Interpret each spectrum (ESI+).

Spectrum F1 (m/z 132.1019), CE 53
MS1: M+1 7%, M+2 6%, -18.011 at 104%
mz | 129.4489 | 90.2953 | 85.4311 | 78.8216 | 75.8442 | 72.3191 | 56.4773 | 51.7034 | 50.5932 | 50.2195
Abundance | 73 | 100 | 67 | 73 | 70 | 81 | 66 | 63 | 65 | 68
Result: Composition C6H14NO2+; not identified further. This scan alone may not settle the call. Some main peaks are unassigned, so the spectrum may be mixed. Observed at 17.1 min.

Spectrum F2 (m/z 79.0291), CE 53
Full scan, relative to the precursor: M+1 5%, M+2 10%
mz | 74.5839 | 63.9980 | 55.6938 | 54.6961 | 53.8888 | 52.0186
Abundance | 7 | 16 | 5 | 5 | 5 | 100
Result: Likely formula C4H2N2 ([M+H]+, ion C4H3N2+). (p = 0.93). Observed at 17.1 min.
Possible structures for C4H2N2 [M+H]+ (probability): fumaronitrile, N#CC=CC#N: 37%; something else: 63%
Peaks: 52.0186 = C3H2N+ (loss of HCN)

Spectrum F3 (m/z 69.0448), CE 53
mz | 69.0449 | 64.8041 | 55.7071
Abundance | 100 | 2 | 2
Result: Composition C3H5N2+; not identified further. Possibly formed in the source. Observed at 17.1 min.

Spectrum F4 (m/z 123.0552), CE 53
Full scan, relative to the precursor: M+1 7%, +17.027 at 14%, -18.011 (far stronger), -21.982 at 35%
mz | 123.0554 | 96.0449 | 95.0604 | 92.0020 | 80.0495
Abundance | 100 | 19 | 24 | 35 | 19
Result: Composition C6H7N2O+; not identified further. (p = 1.00). Observed at 17.1 min.
Peaks: 123.0554 = precursor; 96.0449 = C5H6NO+ (loss of HCN); 95.0604 = C5H7N2+ (loss of CO); 80.0495 = C5H6N+ (loss of HNCO)

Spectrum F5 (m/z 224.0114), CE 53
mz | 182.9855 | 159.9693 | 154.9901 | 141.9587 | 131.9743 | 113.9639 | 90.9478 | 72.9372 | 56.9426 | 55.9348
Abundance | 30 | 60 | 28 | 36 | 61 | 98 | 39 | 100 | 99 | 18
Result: Reads as inorganic or metal-containing ion. (p = 0.80) The spectrum may be mixed. Observed at 17.1 min.

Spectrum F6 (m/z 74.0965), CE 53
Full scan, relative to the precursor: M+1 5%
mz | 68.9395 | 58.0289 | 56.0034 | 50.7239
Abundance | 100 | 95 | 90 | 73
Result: Composition C4H12N+; not identified further. This scan alone may not settle the call. Some main peaks are unassigned, so the spectrum may be mixed. Observed at 17.2 min.

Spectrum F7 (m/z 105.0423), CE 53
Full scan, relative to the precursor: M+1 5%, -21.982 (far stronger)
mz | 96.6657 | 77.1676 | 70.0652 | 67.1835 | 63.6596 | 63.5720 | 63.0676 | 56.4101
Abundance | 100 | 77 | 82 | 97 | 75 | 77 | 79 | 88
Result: Best ion formula, uncertain: C4H6N2Na+. This ion alone may not settle the call. Some main peaks are unassigned, so the spectrum may be mixed. Observed at 17.2 min.

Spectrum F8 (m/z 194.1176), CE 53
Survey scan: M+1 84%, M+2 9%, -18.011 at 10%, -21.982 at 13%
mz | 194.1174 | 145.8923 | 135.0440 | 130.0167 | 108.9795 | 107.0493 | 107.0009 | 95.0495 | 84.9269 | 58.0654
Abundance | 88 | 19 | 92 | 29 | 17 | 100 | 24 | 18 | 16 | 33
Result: Neutral losses: C3H9N to 135.0440. Formula: undetermined. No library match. Observed at 17.2 min.

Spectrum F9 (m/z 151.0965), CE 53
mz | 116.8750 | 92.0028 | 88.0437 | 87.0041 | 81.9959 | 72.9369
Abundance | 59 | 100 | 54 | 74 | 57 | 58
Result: Best ion formula, uncertain: C6H15O4+. Some main peaks are unassigned, so the spectrum may be mixed. The spectrum may be mixed. Observed at 17.2 min.

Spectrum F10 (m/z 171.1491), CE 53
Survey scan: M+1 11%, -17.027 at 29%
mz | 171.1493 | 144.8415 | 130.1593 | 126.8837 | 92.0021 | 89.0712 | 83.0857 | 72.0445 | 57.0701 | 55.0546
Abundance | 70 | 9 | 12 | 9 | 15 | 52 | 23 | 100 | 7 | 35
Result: [M+H]+ of C9H18N2O; best candidate, uncertain: 3-Cyclohexyl-1,1-dimethylurea, CN(C)C(=O)NC1CCCCC1. (p = 0.58). Observed at 17.2 min.
Possible structures for C9H18N2O [M+H]+ (probability): 3-Cyclohexyl-1,1-dimethylurea, CN(C)C(=O)NC1CCCCC1: 58%; N,N,4,4,6-pentamethyl-5,6-dihydro-1,3-oxazin-2-amine, CC1CC(C)(C)N=C(N(C)C)O1: 10%; something else: 32%
Peaks: 171.1493 = precursor; 89.0712 = C3H9N2O+ (loss of C6H10); 83.0857 = C6H11+ (loss of C3H8N2O); 72.0445 = C3H6NO+ (loss of C6H13N); 57.0701 = C4H9+; 55.0546 = C4H7+

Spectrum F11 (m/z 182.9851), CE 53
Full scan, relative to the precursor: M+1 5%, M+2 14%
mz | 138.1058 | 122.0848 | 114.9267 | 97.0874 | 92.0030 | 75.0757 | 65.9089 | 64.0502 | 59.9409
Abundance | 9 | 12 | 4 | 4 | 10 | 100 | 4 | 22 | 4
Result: Reads as inorganic or metal-containing ion. This scan alone may not settle the call. (p = 0.78). Observed at 17.2 min.

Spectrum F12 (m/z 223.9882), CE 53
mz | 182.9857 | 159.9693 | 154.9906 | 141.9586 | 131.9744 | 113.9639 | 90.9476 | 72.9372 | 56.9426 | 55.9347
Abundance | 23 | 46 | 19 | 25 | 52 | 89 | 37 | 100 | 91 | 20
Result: Reads as inorganic or metal-containing ion. (p = 0.80) The spectrum may be mixed. Observed at 17.2 min.

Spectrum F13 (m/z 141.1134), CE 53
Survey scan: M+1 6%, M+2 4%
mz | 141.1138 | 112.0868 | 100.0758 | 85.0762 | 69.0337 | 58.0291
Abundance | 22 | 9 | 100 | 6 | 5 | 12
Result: Composition C6H13N4+; not identified further. Observed at 17.3 min.

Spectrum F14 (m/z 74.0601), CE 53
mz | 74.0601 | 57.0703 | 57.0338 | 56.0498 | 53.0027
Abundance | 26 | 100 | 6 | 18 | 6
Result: Likely formula C3H7NO ([M+H]+, ion C3H8NO+). The spectrum may be mixed. Observed at 17.3 min.

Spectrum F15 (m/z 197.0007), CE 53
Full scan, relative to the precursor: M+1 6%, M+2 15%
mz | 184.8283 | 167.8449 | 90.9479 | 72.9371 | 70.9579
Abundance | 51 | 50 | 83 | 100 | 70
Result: Reads as inorganic or metal-containing ion. (p = 0.65). Observed at 17.3 min.

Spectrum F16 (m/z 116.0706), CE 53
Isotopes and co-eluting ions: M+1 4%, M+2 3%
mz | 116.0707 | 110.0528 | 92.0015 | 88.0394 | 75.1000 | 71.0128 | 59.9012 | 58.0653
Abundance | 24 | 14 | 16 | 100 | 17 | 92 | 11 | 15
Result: Likely formula C5H9NO2 ([M+H]+, ion C5H10NO2+). (p = 0.90). Observed at 17.3 min.
Possible structures for C5H9NO2 [M+H]+ (probability): 3-ethoxyprop-2-enamide, CCOC=CC(N)=O: 12%; something else: 88%
Peaks: 116.0707 = precursor; 88.0394 = C3H6NO2+ (loss of C2H4); 71.0128 = C3H3O2+ (loss of C2H7N); 58.0653 = C3H8N+ (loss of C2H2O2)

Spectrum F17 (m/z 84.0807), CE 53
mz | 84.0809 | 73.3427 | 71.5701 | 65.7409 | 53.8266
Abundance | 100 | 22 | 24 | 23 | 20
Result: Composition C5H10N+; not identified further. This scan alone may not settle the call. The spectrum may be mixed. Observed at 17.3 min.

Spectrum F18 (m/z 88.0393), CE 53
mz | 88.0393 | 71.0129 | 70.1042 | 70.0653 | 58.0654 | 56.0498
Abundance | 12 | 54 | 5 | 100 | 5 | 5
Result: Composition C3H6NO2+; not identified further. The spectrum may be mixed. Observed at 17.3 min.

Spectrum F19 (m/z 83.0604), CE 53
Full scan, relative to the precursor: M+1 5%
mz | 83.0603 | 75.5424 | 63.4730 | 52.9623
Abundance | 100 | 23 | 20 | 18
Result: Best ion formula, uncertain: C4H7N2+. This scan alone may not settle the call. Observed at 17.3 min.

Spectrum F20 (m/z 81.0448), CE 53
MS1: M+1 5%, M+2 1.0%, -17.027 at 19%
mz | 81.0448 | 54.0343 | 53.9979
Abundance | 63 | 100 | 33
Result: Likely formula C4H4N2 ([M+H]+, ion C4H5N2+). (p = 0.88). Observed at 17.3 min.
Possible structures for C4H4N2 [M+H]+ (probability): Pyrimidine, c1cncnc1: 29%; Pyridazine, c1ccnnc1: 7%; Pyrazine, c1cnccn1: 7%; something else: 57%
Peaks: 81.0448 = precursor; 54.0343 = C3H4N+ (loss of HCN)

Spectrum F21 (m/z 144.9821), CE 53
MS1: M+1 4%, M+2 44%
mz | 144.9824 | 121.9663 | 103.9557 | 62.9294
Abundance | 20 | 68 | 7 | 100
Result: Reads as inorganic or metal-containing ion. (p = 0.80). Observed at 17.3 min.

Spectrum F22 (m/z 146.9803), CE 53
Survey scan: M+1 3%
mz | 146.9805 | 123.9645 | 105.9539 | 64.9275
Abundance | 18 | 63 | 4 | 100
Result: Reads as inorganic or metal-containing ion. (p = 0.80). Observed at 17.3 min.

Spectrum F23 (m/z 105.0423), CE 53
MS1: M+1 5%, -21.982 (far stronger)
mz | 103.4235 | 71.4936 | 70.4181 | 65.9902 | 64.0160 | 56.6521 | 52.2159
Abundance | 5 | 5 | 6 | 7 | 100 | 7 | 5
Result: Composition C4H6N2Na+; not identified further. This ion alone may not settle the call. (p = 0.94). Observed at 17.4 min.
Peaks: 64.0160 = C2H3NNa+ (loss of C2H3N)

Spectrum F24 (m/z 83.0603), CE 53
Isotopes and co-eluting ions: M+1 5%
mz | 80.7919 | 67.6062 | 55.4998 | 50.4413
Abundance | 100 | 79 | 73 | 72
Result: Composition C4H7N2+; not identified further. This scan alone may not settle the call. Some main peaks are unassigned, so the spectrum may be mixed. Observed at 17.4 min.

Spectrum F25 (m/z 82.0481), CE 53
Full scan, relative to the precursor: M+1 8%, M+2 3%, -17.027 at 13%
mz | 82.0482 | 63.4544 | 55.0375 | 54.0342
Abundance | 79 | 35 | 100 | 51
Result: Composition C4H5N2+; not identified further. What was isolated is the M+1 isotope of that ion. Observed at 17.4 min.

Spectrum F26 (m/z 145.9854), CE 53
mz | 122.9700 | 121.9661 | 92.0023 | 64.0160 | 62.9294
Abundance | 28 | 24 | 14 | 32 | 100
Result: Reads as inorganic or metal-containing ion. (p = 0.80). Observed at 17.4 min.

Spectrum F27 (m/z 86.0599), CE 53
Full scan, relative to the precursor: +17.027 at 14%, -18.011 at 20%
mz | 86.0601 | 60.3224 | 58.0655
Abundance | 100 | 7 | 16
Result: Composition C4H8NO+; not identified further. This scan alone may not settle the call. (p = 0.97). Observed at 17.4 min.
Peaks: 86.0601 = precursor; 58.0655 = C3H8N+ (loss of CO)

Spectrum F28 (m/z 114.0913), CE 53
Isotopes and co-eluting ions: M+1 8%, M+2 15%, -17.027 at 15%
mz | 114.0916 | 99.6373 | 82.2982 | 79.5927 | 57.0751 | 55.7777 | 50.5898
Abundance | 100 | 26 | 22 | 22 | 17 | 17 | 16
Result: Best ion formula, uncertain: C6H12NO+. This ion alone may not settle the call. Some main peaks are unassigned, so the spectrum may be mixed. Observed at 17.4 min.

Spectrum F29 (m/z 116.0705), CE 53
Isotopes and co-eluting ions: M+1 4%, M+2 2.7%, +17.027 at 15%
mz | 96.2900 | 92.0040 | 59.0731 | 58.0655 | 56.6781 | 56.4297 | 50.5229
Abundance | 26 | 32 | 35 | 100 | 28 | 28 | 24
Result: Likely formula C5H9NO2 ([M+H]+, ion C5H10NO2+). Some main peaks are unassigned, so the spectrum may be mixed. Observed at 17.4 min.

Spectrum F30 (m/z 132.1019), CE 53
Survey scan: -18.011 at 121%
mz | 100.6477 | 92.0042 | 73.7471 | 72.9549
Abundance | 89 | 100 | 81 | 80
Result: Composition C6H14NO2+; not identified further. This scan alone may not settle the call. Some main peaks are unassigned, so the spectrum may be mixed. Observed at 17.4 min.

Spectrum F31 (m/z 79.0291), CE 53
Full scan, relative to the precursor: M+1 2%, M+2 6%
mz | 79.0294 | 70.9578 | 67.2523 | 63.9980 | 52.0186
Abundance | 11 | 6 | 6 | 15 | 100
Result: Likely formula C4H2N2 ([M+H]+, ion C4H3N2+). (p = 0.76). Observed at 17.5 min.
Peaks: 79.0294 = precursor; 52.0186 = C3H2N+ (loss of HCN)

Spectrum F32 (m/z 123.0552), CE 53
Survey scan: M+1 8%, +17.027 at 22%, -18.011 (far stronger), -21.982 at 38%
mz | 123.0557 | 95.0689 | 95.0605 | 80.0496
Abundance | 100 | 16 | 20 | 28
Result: Likely formula C6H6N2O ([M+H]+, ion C6H7N2O+). (p = 0.74). Observed at 17.5 min.
Peaks: 123.0557 = precursor; 95.0605 = C5H7N2+ (loss of CO); 80.0496 = C5H6N+ (loss of HNCO)

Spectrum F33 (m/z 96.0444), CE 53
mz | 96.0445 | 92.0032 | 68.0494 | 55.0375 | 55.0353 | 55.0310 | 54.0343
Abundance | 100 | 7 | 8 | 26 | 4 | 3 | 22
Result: Best ion formula, uncertain: C5H6NO+. This scan alone may not settle the call. The spectrum may be mixed. Observed at 17.5 min.

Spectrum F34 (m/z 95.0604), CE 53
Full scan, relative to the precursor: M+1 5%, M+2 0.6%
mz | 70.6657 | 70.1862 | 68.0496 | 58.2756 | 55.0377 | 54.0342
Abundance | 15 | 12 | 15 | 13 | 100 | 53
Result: Composition C5H7N2+; not identified further. Some main peaks are unassigned, so the spectrum may be mixed. Observed at 17.5 min.

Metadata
Instrument: Thermo Q Exactive Orbitrap
Run details: run type: blank
Study: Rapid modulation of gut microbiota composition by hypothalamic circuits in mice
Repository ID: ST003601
